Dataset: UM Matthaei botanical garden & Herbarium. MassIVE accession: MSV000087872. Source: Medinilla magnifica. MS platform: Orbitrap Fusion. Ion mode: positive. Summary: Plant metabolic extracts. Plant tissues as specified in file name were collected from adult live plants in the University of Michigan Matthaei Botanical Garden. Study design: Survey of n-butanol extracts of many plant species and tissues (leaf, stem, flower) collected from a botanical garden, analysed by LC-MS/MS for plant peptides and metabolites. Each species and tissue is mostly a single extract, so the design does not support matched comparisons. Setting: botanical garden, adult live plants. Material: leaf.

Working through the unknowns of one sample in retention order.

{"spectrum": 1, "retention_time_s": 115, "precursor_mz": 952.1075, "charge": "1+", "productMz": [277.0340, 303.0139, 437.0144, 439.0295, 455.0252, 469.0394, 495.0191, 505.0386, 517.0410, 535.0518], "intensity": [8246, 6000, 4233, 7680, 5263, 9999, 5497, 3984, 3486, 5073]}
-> Tentatively Castalagin, O=C1OCC2OC(=O)c3cc(O)c(O)c(O)c3-c3c(O)c(O)c(O)c4c3C(=O)OC(C2OC(=O)c2cc(O)c(O)c(O)c2-c2c1cc(O)c(O)c2O)C1OC(=O)c2c-4c(O)c(O)c(O)c2C1O or a related isomer (C41H26O26, [M+NH4]+). (p = 0.52).
Fragment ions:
- 277.0340: C13H9O7+
- 439.0295: C21H11O11+
- 455.0252: C21H11O12+
- 469.0394: C22H13O12+
- 505.0386: C25H13O12+
- 535.0518: C26H15O13+
Ranked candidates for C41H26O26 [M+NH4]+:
- Castalagin, O=C1OCC2OC(=O)c3cc(O)c(O)c(O)c3-c3c(O)c(O)c(O)c4c3C(=O)OC(C2OC(=O)c2cc(O)c(O)c(O)c2-c2c1cc(O)c(O)c2O)C1OC(=O)c2c-4c(O)c(O)c(O)c2C1O: 38%
- O=C1OCC2OC(=O)c3cc(O)c(O)c(O)c3-c3c(O)c(O)c(O)c4c3C(=O)OC(C2OC(=O)c2cc(O)c(O)c(O)c2-c2cc1c(O)c(O)c2O)C1OC(=O)c2c-4c(O)c(O)c(O)c2C1O: 4%
- O=C1OC2C(COC(=O)c3cc(O)c(O)c(O)c3-c3cc1c(O)c(O)c3O)OC(=O)c1cc(O)c(O)c(O)c1-c1c(O)c(O)c(O)c3c1C(=O)OC2C1OC(=O)c2c-3c(O)c(O)c(O)c2C1O: 4%
- something else: 54%

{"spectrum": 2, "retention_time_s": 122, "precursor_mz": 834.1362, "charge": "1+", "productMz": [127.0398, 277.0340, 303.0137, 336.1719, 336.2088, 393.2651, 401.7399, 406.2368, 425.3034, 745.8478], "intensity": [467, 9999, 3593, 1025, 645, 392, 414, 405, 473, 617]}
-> Ion formula probably C35H32NO23+. (p = 0.67).
Fragment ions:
- 127.0398: C6H7O3+
- 277.0340: C13H9O7+
- 336.1719: C22H24O3+•

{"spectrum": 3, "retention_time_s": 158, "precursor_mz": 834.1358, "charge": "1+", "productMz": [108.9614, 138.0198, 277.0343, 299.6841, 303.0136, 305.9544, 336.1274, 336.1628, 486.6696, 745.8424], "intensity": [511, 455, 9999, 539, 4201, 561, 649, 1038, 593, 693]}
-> Ion formula probably C35H32NO23+. This scan alone may not settle the call. (p = 0.77).
Fragment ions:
- 277.0343: C13H9O7+

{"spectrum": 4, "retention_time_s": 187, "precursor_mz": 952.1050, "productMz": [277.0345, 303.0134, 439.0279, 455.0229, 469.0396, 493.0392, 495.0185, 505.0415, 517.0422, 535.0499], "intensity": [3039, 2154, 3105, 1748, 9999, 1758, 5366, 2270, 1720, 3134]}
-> Tentatively Castalagin, O=C1OCC2OC(=O)c3cc(O)c(O)c(O)c3-c3c(O)c(O)c(O)c4c3C(=O)OC(C2OC(=O)c2cc(O)c(O)c(O)c2-c2c1cc(O)c(O)c2O)C1OC(=O)c2c-4c(O)c(O)c(O)c2C1O or a related isomer (C41H26O26, [M+NH4]+). (p = 0.52).
Fragment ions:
- 277.0345: C13H9O7+
- 439.0279: C21H11O11+
- 455.0229: C21H11O12+
- 469.0396: C22H13O12+
- 493.0392: C24H13O12+
- 505.0415: C25H13O12+
- 535.0499: C26H15O13+
Ranked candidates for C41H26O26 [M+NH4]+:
- Castalagin, O=C1OCC2OC(=O)c3cc(O)c(O)c(O)c3-c3c(O)c(O)c(O)c4c3C(=O)OC(C2OC(=O)c2cc(O)c(O)c(O)c2-c2c1cc(O)c(O)c2O)C1OC(=O)c2c-4c(O)c(O)c(O)c2C1O: 38%
- O=C1OCC2OC(=O)c3cc(O)c(O)c(O)c3-c3c(O)c(O)c(O)c4c3C(=O)OC(C2OC(=O)c2cc(O)c(O)c(O)c2-c2cc1c(O)c(O)c2O)C1OC(=O)c2c-4c(O)c(O)c(O)c2C1O: 4%
- O=C1OC2C(COC(=O)c3cc(O)c(O)c(O)c3-c3cc1c(O)c(O)c3O)OC(=O)c1cc(O)c(O)c(O)c1-c1c(O)c(O)c(O)c3c1C(=O)OC2C1OC(=O)c2c-3c(O)c(O)c(O)c2C1O: 4%
- something else: 54%

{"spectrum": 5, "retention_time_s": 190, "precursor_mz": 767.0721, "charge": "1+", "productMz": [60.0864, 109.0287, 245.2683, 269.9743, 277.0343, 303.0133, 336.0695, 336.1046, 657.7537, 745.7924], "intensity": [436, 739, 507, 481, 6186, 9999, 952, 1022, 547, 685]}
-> Ion formula probably C34H23O21+. Likely class: Tannins. (p = 0.60).
Fragment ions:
- 109.0287: C6H5O2+
- 277.0343: C13H9O7+

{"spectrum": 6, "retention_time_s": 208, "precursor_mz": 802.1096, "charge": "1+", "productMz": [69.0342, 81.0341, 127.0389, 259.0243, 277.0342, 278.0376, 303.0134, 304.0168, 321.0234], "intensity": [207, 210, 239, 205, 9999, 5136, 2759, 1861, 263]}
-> Tentatively Pedunculagin, O=C1OCC2OC(O)C3OC(=O)c4cc(O)c(O)c(O)c4-c4c(cc(O)c(O)c4O)C(=O)OC3C2OC(=O)c2cc(O)c(O)c(O)c2-c2c1cc(O)c(O)c2O or a related isomer (C34H24O22, [M+NH4]+). (p = 0.52).
Fragment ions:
- 277.0342: C13H9O7+
Ranked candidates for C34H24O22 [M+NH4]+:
- Pedunculagin, O=C1OCC2OC(O)C3OC(=O)c4cc(O)c(O)c(O)c4-c4c(cc(O)c(O)c4O)C(=O)OC3C2OC(=O)c2cc(O)c(O)c(O)c2-c2c1cc(O)c(O)c2O: 33%
- O=C1OCC2OC(O)C3OC(=O)c4cc(O)c(O)c(O)c4-c4c(cc(O)c(O)c4O)C(=O)OC2C3OC(=O)c2cc(O)c(O)c(O)c2-c2c1cc(O)c(O)c2O: 5%
- O=C1OCC2OC3OC(=O)c4cc(O)c(O)c(O)c4-c4c(cc(O)c(O)c4O)C(=O)OC(C3O)C2OC(=O)c2cc(O)c(O)c(O)c2-c2c1cc(O)c(O)c2O: 5%
- something else: 57%

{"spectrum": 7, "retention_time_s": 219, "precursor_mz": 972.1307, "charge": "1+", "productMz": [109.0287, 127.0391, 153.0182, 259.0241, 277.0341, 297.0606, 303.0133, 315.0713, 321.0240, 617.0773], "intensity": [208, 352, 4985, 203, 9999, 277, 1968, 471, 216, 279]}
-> Tentatively O=C(O)c1cc(O)c(Oc2c(C(=O)OC3C(O)OC4COC(=O)c5cc(O)c(O)c(O)c5-c5c(cc(O)c(O)c5O)C(=O)OC4C3OC(=O)c3cc(O)c(O)c(O)c3)cc(O)c(O)c2O)c(O)c1 or a related isomer (C41H30O27, [M+NH4]+). (p = 0.51).
Fragment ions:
- 153.0182: C7H5O4+
- 277.0341: C13H9O7+
- 315.0713: C13H15O9+

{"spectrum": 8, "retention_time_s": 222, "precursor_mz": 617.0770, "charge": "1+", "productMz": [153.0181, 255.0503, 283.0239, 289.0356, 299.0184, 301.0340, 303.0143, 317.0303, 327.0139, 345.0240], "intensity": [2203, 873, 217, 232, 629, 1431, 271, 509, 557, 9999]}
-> C27H21O17+; most likely C27H20O17 as [M+H]+. No structure assigned. (p = 0.74).
Fragment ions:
- 153.0181: C7H5O4+
- 255.0503: C11H11O7+
- 301.0340: C15H9O7+
- 317.0303: C15H9O8+
- 345.0240: C16H9O9+

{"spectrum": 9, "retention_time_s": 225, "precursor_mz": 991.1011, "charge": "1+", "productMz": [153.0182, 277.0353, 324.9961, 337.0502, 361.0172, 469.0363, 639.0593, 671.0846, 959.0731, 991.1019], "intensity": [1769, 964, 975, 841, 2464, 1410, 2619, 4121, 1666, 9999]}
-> Ion formula probably C42H32NaO27+. (p = 0.57).
Fragment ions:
- 153.0182: C7H5O4+
- 277.0353: C13H9O7+
- 361.0172: C14H10NaO10+
- 959.0731: C41H28NaO26+ loss of CH4O
- 991.1019: C42H32NaO27+ (precursor)
Ranked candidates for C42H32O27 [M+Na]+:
- C=C1OC(C(=O)O)C(C(=CC(=O)O)C(=O)OC2C3COC(=O)c4cc(O)c(O)c(O)c4-c4c(cc(O)c(O)c4O)C(=O)OC2C(O)C(OC(=O)c2cc(O)c(O)c(O)c2)O3)c2c1cc(O)c(O)c2O: 13%
- Cc1c(O)c(O)cc2c1C(C(=CC(=O)O)C(=O)OC1C3COC(=O)c4cc(O)c(O)c(O)c4-c4c(cc(O)c(O)c4O)C(=O)OC1C(O)C(OC(=O)c1cc(O)c(O)c(O)c1)O3)C(C(=O)O)OC2=O: 3%
- something else: 84%

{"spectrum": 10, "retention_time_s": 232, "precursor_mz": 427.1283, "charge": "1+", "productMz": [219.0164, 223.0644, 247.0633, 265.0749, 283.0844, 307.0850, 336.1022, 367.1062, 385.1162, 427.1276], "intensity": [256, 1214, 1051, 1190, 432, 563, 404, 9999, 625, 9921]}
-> Reads as metal adduct ion. (p = 0.52)

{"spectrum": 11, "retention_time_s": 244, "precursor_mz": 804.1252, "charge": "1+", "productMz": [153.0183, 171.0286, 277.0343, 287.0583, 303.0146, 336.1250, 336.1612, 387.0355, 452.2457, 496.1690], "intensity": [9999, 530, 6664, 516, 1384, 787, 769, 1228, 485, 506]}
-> Tentatively O=C(OC1OC2COC(=O)c3cc(O)c(O)c(O)c3-c3c(cc(O)c(O)c3O)C(=O)OC(C2O)C1OC(=O)c1cc(O)c(O)c(O)c1)c1cc(O)c(O)c(O)c1 or a related isomer (C34H26O22, [M+NH4]+). (p = 0.51).
Fragment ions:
- 153.0183: C7H5O4+
- 171.0286: C7H7O5+
- 277.0343: C13H9O7+
- 336.1250: C20H18NO4+
- 336.1612: C21H22NO3+
- 387.0355: C18H11O10+

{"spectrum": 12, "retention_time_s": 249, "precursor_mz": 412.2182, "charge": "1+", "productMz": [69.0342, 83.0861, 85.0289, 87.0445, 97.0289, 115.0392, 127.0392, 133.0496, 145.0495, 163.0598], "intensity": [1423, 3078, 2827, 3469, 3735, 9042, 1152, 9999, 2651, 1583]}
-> Tentatively CC(C)=CCCOC1OC(COC2OCC(O)(CO)C2O)C(O)C(O)C1O or a related isomer (C17H30O10, [M+NH4]+). (p = 0.52).
Fragment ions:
- 69.0342: C4H5O+
- 83.0861: C6H11+
- 85.0289: C4H5O2+
- 87.0445: C4H7O2+
- 97.0289: C5H5O2+
- 115.0392: C5H7O3+
- 127.0392: C6H7O3+
- 133.0496: C5H9O4+
- 145.0495: C6H9O4+
- 163.0598: C6H11O5+

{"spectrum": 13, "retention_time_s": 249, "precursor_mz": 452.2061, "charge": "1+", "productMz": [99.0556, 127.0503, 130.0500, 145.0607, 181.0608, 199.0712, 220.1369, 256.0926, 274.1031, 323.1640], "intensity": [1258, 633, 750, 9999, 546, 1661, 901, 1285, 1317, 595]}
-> C18H34N3O8S+; most likely C18H33N3O8S as [M+H]+. No structure assigned. Likely class: Carboxylic acids and derivatives. (p = 0.83).
Fragment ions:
- 99.0556: C4H7N2O+
- 127.0503: C5H7N2O2+
- 130.0500: C5H8NO3+
- 145.0607: C5H9N2O3+
- 181.0608: C8H9N2O3+
- 199.0712: C8H11N2O4+
- 220.1369: C10H22NO2S+
- 256.0926: C10H14N3O5+ loss of C8H20O3S
- 274.1031: C10H16N3O6+ loss of C8H18O2S
- 323.1640: C13H27N2O5S+ loss of C5H7NO3
Ranked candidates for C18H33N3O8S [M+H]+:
- CCCCCCCCS(=O)(=O)CC(NC(=O)CCC(N)C(=O)O)C(=O)NCC(=O)O (in silico): 16%
- something else: 84%

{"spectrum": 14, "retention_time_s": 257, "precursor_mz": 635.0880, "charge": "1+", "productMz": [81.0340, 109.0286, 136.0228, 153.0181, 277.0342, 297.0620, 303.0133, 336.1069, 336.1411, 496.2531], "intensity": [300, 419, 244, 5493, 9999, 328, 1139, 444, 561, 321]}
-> C27H23O18+; most likely C27H22O18 as [M+H]+. No structure assigned. Likely class: Tannins. (p = 0.98).
Fragment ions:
- 109.0286: C6H5O2+
- 153.0181: C7H5O4+
- 277.0342: C13H9O7+
Ranked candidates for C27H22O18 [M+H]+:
- Corilagin, O=C(OC1OC2COC(=O)c3cc(O)c(O)c(O)c3-c3c(cc(O)c(O)c3O)C(=O)OC(C2O)C1O)c1cc(O)c(O)c(O)c1: 30%
- Strictinin, O=C(OC1OC2COC(=O)c3cc(O)c(O)c(O)c3-c3c(cc(O)c(O)c3O)C(=O)OC2C(O)C1O)c1cc(O)c(O)c(O)c1: 9%
- O=C(OC(C(=O)CO)C1OC(=O)c2cc(O)c(O)c(O)c2-c2c(cc(O)c(O)c2O)C(=O)OCC1O)c1cc(O)c(O)c(O)c1: 3%
- something else: 58%

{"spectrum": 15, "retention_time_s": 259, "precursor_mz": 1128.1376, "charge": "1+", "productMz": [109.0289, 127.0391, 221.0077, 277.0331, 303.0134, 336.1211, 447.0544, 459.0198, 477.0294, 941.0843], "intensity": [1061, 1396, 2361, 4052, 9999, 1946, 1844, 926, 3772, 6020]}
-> Low-mass fragments fit 127.0391 C6H7O3+, 109.0289 C6H5O2+.

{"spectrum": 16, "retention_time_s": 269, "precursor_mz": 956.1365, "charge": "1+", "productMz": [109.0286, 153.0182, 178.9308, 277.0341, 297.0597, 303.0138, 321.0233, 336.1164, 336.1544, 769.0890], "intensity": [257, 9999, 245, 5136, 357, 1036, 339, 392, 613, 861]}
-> Tentatively Tellimagrandin II, O=C(OC1OC2COC(=O)c3cc(O)c(O)c(O)c3-c3c(cc(O)c(O)c3O)C(=O)OC2C(OC(=O)c2cc(O)c(O)c(O)c2)C1OC(=O)c1cc(O)c(O)c(O)c1)c1cc(O)c(O)c(O)c1 or a related isomer (C41H30O26, [M+NH4]+). Likely class: Tannins. (p = 0.52).
Fragment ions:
- 153.0182: C7H5O4+
- 277.0341: C13H9O7+
- 769.0890: C34H25O21+ loss of C7H9NO5
Ranked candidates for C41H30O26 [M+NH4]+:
- Tellimagrandin II, O=C(OC1OC2COC(=O)c3cc(O)c(O)c(O)c3-c3c(cc(O)c(O)c3O)C(=O)OC2C(OC(=O)c2cc(O)c(O)c(O)c2)C1OC(=O)c1cc(O)c(O)c(O)c1)c1cc(O)c(O)c(O)c1: 33%
- Nupharin A, O=C(OCC1OC(OC(=O)c2cc(O)c(O)c(O)c2)C(OC(=O)c2cc(O)c(O)c(O)c2)C2OC(=O)c3cc(O)c(O)c(O)c3-c3c(cc(O)c(O)c3O)C(=O)OC12)c1cc(O)c(O)c(O)c1: 17%
- Punicafolin, O=C(OC1OC2COC(=O)c3cc(O)c(O)c(O)c3-c3c(cc(O)c(O)c3O)C(=O)OC(C2OC(=O)c2cc(O)c(O)c(O)c2)C1OC(=O)c1cc(O)c(O)c(O)c1)c1cc(O)c(O)c(O)c1: 5%
- O=C1C(O)=CC2C(=O)OC3C(OC(=O)c4cc(O)c(O)c(O)c4)OC(COC(=O)c4cc(O)c(O)c(O)c4)C(OC(=O)c4cc(O)c(O)c(O)c4C2=C1O)C3OC(=O)c1cc(O)c(O)c(O)c1: 4%
- something else: 41%

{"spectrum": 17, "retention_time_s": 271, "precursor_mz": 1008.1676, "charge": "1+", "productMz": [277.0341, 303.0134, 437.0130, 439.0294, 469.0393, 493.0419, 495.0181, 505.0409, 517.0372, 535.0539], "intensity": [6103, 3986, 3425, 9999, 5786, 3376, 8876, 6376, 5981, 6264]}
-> Ion formula probably C45H38NO26+. (p = 0.52).
Fragment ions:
- 277.0341: C13H9O7+
- 439.0294: C21H11O11+
- 469.0393: C22H13O12+
- 493.0419: C24H13O12+
- 505.0409: C25H13O12+

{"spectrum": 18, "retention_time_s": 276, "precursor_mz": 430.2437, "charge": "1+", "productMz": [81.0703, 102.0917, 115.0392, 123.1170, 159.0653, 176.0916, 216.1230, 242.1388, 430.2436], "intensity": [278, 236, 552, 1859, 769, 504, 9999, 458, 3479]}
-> [M+H]+ of C21H35NO8, probably COC(=O)CCC(=O)OCCN1C(C)(C)CC(OC(=O)CCC(=O)OC)CC1(C)C. (p = 0.77).
Fragment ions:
- 115.0392: C5H7O3+ (piece *C(=O)CCC(=O)OC)
- 123.1170: C9H15+
- 159.0653: C7H11O4+ (piece *CCOC(=O)CCC(=O)OC)
- 176.0916: C7H14NO4+
- 216.1230: C10H18NO4+
- 242.1388: C12H20NO4+ loss of C9H16O4
- 430.2436: C21H36NO8+ (precursor)
Ranked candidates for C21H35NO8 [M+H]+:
- COC(=O)CCC(=O)OCCN1C(C)(C)CC(OC(=O)CCC(=O)OC)CC1(C)C: 77%
- something else: 23%

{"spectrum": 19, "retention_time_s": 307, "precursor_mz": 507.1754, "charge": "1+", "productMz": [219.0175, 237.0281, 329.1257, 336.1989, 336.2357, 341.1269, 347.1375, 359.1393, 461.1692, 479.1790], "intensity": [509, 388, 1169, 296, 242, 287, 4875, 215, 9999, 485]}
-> Ion formula probably C27H27N2O8+. This ion alone may not settle the call. (p = 0.52).
Fragment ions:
- 329.1257: C18H19NO5+•
- 347.1375: C18H21NO6+•
- 461.1692: C26H25N2O6+ loss of CH2O2

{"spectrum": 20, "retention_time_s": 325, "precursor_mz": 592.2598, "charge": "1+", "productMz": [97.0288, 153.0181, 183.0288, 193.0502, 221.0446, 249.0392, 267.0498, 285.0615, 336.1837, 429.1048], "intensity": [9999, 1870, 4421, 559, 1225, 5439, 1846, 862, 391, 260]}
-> C26H42NO14+; most likely C26H38O14 as [M+NH4]+. No structure assigned. (p = 0.81).
Fragment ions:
- 97.0288: C5H5O2+
- 153.0181: C7H5O4+
- 183.0288: C8H7O5+
- 193.0502: C10H9O4+
- 221.0446: C11H9O5+
- 249.0392: C12H9O6+
- 267.0498: C12H11O7+
- 285.0615: C12H13O8+

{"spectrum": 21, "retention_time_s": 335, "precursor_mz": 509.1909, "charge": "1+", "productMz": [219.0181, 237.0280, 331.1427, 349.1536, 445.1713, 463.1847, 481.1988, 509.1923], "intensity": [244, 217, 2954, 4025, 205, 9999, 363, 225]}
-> Losses from the precursor: CH2O2 to 463.1847. Ranked ion formulas (unconfirmed): C27H29N2O8+ 0.67. The first would be C27H28N2O8 as [M+H]+. Assuming C27H29N2O8+: main product ions: 463.1847 C26H27N2O6+, 349.1536 C21H21N2O3+, 331.1427 C21H19N2O2+.

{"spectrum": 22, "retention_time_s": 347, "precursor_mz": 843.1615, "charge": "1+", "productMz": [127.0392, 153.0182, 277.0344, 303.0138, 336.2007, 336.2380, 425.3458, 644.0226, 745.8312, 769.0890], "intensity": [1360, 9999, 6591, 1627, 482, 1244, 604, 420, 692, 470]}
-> C38H35O22+; most likely C38H34O22 as [M+H]+. No structure assigned. (p = 0.85).
Fragment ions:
- 127.0392: C6H7O3+
- 153.0182: C7H5O4+
- 277.0344: C13H9O7+
- 769.0890: C34H25O21+ loss of C4H10O
Ranked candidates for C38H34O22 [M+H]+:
- CCCCOC1OC2COC(=O)c3cc(O)c(O)c(O)c3-c3c(cc(O)c(O)c3O)C(=O)OC2C(OC(=O)c2cc(O)c(O)c(O)c2)C1OC(=O)c1cc(O)c(O)c(O)c1 (in silico): 15%
- something else: 85%

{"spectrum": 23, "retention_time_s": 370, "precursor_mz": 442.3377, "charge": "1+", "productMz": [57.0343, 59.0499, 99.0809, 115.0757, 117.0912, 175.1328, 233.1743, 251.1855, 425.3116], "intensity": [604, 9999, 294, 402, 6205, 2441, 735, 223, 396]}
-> [M+NH4]+ of C21H44O8, probably PPG (7), CC(O)COC(C)COC(C)COC(C)COC(C)COC(C)COC(C)CO. (p = 0.86).
Fragment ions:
- 57.0343: C3H5O+
- 59.0499: C3H7O+
- 115.0757: C6H11O2+
- 117.0912: C6H13O2+
- 175.1328: C9H19O3+
- 233.1743: C12H25O4+
Ranked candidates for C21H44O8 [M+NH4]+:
- PPG (7), CC(O)COC(C)COC(C)COC(C)COC(C)COC(C)COC(C)CO: 86%
- CC(O)COCC(C)OCC(C)OCC(C)OCC(C)OCC(C)OCC(C)O: 3%
- something else: 11%

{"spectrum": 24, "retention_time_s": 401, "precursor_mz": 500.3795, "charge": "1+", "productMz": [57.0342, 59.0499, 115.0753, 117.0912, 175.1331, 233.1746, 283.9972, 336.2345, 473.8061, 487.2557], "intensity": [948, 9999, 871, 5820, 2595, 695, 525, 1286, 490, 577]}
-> [M+NH4]+ of C24H50O9, probably PPG (8), CC(O)COC(C)COC(C)COC(C)COC(C)COC(C)COC(C)COC(C)CO. Likely class: Organooxygen compounds. (p = 0.71).
Fragment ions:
- 57.0342: C3H5O+
- 59.0499: C3H7O+
- 115.0753: C6H11O2+
- 117.0912: C6H13O2+
- 175.1331: C9H19O3+
- 233.1746: C12H25O4+
Ranked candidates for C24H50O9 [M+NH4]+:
- PPG (8), CC(O)COC(C)COC(C)COC(C)COC(C)COC(C)COC(C)COC(C)CO: 71%
- CC(O)COC(C)COC(C)COC(C)COCC(C)OCC(C)OCC(C)OCC(C)O: 6%
- something else: 23%

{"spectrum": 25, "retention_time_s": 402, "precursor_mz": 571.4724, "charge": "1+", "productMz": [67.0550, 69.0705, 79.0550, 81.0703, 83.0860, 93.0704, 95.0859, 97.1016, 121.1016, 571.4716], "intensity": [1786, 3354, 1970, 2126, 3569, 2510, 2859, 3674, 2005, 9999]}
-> Ion formula probably C37H63O4+.
Fragment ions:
- 67.0550: C5H7+
- 69.0705: C5H9+
- 79.0550: C6H7+
- 81.0703: C6H9+
- 83.0860: C6H11+
- 93.0704: C7H9+
- 95.0859: C7H11+
- 97.1016: C7H13+
- 121.1016: C9H13+
- 571.4716: C37H63O4+ (precursor)

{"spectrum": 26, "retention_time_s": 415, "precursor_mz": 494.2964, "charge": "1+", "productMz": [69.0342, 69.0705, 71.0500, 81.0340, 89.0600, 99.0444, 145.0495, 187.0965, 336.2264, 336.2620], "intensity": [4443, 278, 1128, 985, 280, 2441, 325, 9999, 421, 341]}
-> Ranked ion formulas (unconfirmed): C23H44NO10+ 0.87. The first would be C23H40O10 as [M+NH4]+. Assuming C23H44NO10+: main product ions: 187.0965 C9H15O4+, 99.0444 C5H7O2+, 81.0340 C5H5O+, 71.0500 C4H7O+, 69.0342 C4H5O+.

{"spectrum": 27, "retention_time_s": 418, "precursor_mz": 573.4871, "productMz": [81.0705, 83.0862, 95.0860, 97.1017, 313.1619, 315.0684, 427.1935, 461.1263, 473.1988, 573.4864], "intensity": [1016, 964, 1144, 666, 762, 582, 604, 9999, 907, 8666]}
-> Composition C37H65O4+; not identified further. This scan alone may not settle the call.

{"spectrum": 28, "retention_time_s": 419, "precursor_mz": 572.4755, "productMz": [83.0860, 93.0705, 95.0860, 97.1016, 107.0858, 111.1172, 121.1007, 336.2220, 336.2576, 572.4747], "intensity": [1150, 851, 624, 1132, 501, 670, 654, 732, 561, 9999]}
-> Ion formula probably C37H63O4+.

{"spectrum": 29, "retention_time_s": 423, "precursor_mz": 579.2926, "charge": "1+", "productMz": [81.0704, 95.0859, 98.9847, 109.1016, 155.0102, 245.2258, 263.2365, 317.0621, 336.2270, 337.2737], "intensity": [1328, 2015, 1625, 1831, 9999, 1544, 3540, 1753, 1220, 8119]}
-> Ion formula probably C27H48O11P+. (p = 0.81).
Fragment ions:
- 81.0704: C6H9+
- 95.0859: C7H11+
- 98.9847: H4O4P+
- 109.1016: C8H13+
- 155.0102: C3H8O5P+
- 245.2258: C18H29+
- 263.2365: C18H31O+
- 317.0621: C9H18O10P+
- 337.2737: C21H37O3+

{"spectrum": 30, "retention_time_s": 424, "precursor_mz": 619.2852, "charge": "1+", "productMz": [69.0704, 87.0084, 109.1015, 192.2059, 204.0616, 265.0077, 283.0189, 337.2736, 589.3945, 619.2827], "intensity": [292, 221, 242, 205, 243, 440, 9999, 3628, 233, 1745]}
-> Probably LPI 18:2, C27H49O12P, as [M+Na]+. (p = 0.88).
Fragment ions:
- 265.0077: C6H11NaO8P+
- 283.0189: C6H13NaO9P+
- 337.2736: C21H37O3+
- 619.2827: C27H49NaO12P+ (precursor)

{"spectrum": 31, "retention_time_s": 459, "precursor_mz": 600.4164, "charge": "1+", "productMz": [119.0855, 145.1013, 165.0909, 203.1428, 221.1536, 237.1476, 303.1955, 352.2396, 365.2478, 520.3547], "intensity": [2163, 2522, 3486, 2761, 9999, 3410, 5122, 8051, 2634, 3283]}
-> Low-mass fragments fit 145.1013 C11H13+, 119.0855 C9H11+. Ranked ion formulas (unconfirmed): C36H59NO4P+ 0.11.

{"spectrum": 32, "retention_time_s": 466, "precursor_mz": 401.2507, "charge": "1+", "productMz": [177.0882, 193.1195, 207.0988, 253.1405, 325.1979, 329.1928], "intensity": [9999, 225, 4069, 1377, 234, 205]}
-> Ranked ion formulas (unconfirmed): C19H38NaO7+ 0.35.

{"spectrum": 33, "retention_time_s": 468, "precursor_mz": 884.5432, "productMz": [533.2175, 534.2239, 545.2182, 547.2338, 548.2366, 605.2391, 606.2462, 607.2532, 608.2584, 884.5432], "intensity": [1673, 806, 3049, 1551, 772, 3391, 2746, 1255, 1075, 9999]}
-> Ion formula probably C55H71N4O6+. The selected precursor is its M+1 isotope peak. (p = 0.71)

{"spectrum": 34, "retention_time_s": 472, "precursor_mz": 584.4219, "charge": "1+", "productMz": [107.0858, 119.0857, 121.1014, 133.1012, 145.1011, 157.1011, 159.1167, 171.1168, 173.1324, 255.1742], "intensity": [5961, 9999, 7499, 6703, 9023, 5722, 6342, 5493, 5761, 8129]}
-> Low-mass fragments fit 173.1324 C13H17+, 171.1168 C13H15+, 159.1167 C12H15+, 157.1011 C12H13+, 145.1011 C11H13+, 133.1012 C10H13+, 121.1014 C9H13+, 119.0857 C9H11+, 107.0858 C8H11+. Ranked ion formulas (unconfirmed): C36H59NO3P+ 0.08.
